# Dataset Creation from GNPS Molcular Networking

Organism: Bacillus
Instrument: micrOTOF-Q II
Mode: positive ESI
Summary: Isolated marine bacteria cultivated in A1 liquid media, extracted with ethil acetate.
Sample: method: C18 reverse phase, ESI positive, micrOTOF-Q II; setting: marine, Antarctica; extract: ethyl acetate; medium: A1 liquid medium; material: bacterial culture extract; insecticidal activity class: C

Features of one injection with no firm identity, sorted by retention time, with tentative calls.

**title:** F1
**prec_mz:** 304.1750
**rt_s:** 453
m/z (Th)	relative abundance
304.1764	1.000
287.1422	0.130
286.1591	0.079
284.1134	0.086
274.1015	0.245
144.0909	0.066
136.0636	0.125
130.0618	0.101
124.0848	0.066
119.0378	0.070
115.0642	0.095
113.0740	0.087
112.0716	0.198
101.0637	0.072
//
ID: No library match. Formula: undetermined.

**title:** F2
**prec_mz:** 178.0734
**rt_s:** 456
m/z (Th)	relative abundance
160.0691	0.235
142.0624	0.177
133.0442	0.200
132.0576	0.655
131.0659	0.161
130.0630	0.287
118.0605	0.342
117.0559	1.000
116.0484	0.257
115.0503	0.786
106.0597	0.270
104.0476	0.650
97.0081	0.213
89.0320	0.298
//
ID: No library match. Formula: undetermined.

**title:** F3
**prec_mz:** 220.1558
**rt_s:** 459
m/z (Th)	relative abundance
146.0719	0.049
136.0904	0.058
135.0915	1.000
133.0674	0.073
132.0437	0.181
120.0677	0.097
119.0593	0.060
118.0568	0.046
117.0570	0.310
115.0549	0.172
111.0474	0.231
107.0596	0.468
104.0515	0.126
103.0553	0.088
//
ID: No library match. Formula: undetermined.

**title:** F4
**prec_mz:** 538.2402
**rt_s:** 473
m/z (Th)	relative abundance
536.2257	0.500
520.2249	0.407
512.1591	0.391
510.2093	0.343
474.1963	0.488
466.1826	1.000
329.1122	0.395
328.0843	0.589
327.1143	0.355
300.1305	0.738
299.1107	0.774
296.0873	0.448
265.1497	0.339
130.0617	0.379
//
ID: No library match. Formula: undetermined. Mass differences fit H2O to 520.2249, C2H4 to 510.2093.

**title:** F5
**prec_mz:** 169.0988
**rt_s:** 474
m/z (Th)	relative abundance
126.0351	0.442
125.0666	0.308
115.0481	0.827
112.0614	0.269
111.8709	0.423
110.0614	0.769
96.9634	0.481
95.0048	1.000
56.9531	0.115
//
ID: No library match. Formula: undetermined. Low-mass fragments fit 110.0614 C6H8NO+.

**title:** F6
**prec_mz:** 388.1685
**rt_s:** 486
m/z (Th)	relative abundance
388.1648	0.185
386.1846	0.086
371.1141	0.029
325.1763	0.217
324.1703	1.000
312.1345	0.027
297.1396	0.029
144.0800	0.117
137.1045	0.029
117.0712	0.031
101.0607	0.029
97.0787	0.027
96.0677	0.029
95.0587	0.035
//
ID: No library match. Candidate ion formulas, none certain: C20H26N3O3S+, score 0.31.

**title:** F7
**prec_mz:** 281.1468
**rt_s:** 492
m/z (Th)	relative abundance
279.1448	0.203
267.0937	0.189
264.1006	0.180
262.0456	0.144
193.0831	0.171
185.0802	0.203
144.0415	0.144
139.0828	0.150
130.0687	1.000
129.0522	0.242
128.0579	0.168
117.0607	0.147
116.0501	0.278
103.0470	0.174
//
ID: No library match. Formula: undetermined.

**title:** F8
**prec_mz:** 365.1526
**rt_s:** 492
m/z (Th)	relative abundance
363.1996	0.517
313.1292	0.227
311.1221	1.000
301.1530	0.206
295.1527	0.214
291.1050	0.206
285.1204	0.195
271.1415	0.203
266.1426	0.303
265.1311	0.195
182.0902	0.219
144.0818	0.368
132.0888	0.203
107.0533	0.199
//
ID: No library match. Formula: undetermined. Mass differences fit 3 H2O to 311.1221.

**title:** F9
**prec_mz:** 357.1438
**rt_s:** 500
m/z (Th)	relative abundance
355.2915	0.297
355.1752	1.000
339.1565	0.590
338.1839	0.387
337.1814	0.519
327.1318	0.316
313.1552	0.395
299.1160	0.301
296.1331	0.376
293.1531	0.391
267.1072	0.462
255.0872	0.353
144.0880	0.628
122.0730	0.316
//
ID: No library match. Formula: undetermined. Mass differences fit CH2O to 327.1318, CO2 to 313.1552.

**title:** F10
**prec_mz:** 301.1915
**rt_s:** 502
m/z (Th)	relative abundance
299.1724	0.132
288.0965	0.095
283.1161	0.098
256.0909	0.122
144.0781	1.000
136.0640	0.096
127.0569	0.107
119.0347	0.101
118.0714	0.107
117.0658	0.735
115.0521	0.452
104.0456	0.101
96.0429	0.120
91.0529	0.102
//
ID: Ion formula probably C18H25N2O2+.

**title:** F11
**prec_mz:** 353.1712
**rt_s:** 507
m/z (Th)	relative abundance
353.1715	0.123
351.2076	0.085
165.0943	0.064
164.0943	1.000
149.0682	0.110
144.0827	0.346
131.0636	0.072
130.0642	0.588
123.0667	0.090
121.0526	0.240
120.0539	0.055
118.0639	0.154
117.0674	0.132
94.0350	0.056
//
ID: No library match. Candidate ion formulas, none certain: C14H29N2O6S+, score 0.10.

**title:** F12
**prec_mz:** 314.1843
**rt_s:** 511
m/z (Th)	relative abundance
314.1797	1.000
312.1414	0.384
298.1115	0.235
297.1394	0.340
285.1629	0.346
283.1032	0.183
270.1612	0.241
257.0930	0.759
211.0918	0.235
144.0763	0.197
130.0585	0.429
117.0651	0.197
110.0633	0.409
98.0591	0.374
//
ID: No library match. Formula: undetermined.

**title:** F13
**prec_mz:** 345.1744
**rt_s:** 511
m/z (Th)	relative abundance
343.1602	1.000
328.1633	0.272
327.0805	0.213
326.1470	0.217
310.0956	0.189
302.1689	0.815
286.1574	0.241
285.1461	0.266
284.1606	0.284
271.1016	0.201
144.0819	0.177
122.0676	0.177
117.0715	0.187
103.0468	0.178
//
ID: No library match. Formula: undetermined. Mass differences fit HNCO to 302.1689.

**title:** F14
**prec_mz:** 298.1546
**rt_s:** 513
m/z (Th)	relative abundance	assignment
298.1543	1.000	C17H20N3O2+ precursor
279.1211	0.071
155.0866	0.135	C12H11+
145.0798	0.061
144.0811	0.424	C10H10N+
143.0670	0.107
118.0698	0.075
117.0684	0.382	C9H9+
116.0513	0.085
115.0527	0.198	C9H7+
110.0853	0.079
109.0753	0.300	C6H9N2+
103.0541	0.104	C8H7+
91.0529	0.067	C7H7+
//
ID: Ion C17H20N3O2+, likely [M+H]+ of C17H19N3O2; structure open. (p = 0.83)

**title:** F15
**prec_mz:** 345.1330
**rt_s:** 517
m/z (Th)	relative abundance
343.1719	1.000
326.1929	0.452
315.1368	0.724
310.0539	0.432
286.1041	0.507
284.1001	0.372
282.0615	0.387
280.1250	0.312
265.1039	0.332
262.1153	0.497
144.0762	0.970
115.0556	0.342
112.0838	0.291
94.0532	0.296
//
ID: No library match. Formula: undetermined.

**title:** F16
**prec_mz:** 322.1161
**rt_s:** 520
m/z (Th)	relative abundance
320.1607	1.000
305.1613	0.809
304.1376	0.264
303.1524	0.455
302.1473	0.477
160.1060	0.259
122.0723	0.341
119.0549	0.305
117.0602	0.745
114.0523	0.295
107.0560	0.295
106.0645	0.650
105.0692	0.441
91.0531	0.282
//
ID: The ion is C16H17N3NaO3+. Another ion of the same compound would help confirm this.

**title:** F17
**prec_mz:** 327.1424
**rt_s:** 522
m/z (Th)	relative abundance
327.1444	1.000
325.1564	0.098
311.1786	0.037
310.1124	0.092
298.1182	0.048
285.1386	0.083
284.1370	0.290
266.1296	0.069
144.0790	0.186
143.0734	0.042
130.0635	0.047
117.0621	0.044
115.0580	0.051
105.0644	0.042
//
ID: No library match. Formula: undetermined. Mass differences fit NH3 to 310.1124, HNCO to 284.1370.

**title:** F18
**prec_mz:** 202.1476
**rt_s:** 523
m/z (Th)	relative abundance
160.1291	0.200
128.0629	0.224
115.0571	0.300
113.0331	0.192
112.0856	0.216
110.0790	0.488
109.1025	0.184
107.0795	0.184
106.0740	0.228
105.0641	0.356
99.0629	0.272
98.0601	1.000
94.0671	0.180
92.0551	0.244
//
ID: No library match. Formula: undetermined.

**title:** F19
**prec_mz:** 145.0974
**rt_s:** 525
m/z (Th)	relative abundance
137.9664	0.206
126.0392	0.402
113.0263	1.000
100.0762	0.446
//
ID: Ion formula probably C6H13N2O2+. Some main peaks are unassigned, so the spectrum may be mixed.

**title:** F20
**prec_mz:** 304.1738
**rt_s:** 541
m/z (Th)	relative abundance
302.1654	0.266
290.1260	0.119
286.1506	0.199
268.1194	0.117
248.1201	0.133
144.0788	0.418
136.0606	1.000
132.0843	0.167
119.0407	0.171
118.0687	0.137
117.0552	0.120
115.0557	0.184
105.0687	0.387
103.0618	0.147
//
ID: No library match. Candidate ion formulas, none certain: C14H26NO6+, score 0.14.

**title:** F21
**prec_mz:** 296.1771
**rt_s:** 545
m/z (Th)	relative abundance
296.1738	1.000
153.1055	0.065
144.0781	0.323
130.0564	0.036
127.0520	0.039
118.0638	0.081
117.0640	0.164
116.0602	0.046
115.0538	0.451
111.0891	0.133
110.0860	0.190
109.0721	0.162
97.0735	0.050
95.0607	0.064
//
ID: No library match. Formula: undetermined. Low-mass fragments fit 117.0640 C4H9N2O2+, 95.0607 C5H7N2+.

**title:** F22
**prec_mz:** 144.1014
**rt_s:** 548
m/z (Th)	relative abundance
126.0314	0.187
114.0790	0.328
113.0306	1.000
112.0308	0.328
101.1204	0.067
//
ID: Ion formula probably C7H14NO2+. Some main peaks are unassigned, so the spectrum may be mixed.

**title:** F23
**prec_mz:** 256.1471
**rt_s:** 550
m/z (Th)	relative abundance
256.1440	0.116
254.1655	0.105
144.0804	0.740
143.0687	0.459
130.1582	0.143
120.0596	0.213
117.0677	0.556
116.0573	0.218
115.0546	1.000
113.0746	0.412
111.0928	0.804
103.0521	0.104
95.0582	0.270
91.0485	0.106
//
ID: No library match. Candidate ion formulas, none certain: C12H22N3OS+, score 0.16. Low-mass fragments fit 130.1582 C8H20N+, 111.0928 C6H11N2+.

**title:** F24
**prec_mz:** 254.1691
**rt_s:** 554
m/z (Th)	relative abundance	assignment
254.1669	0.089	C16H20N3+ precursor
155.0650	0.043
145.0843	0.065
144.0808	0.557	C10H10N+
143.0726	0.197
128.0532	0.045
118.0678	0.060
117.0648	0.402
116.0572	0.065
115.0533	0.359	C9H7+
112.0945	0.061
111.0911	1.000	C6H11N2+
103.0523	0.032
91.0512	0.037
//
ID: Ion formula probably C16H20N3+. (p = 0.54)

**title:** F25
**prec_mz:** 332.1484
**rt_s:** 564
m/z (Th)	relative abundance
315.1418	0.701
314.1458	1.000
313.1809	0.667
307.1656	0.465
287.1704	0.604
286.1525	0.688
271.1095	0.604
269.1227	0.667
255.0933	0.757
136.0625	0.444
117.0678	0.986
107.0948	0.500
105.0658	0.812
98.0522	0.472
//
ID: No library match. Formula: undetermined.

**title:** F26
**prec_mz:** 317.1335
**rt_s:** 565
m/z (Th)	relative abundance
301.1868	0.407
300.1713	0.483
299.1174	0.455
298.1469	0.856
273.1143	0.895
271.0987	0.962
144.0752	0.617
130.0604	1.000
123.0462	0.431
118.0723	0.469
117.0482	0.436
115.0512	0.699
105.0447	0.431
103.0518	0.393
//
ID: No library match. Formula: undetermined.

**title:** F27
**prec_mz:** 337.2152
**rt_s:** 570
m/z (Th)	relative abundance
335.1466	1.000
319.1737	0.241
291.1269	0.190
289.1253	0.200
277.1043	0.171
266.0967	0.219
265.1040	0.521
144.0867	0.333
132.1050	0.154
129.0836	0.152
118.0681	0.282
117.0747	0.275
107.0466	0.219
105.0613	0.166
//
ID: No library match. Formula: undetermined.

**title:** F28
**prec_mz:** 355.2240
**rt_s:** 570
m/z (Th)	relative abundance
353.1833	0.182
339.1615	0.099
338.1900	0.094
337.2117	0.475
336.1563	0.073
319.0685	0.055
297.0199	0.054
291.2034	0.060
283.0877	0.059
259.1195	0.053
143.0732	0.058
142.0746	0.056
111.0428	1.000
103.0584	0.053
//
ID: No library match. Candidate ion formulas, none certain: C18H31N2O5+, score 0.41. Mass differences fit H2O to 337.2117.

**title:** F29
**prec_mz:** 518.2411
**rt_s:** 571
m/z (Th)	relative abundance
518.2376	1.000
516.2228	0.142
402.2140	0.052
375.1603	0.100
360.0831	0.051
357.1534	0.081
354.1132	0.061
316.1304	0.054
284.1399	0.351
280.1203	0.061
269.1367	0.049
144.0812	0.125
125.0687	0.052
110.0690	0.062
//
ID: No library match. Candidate ion formulas, none certain: C28H37KN3O4+, score 0.64. The first would be C28H37N3O4 as [M+K]+. Under C28H37KN3O4+: assigned ions: 375.1603 C24H23O4+, 357.1534 C18H26KN2O3+, 280.1203 C15H19KN3+, 144.0812 C10H10N+, 125.0687 C6H9N2O+, 110.0690 C5H8N3+.
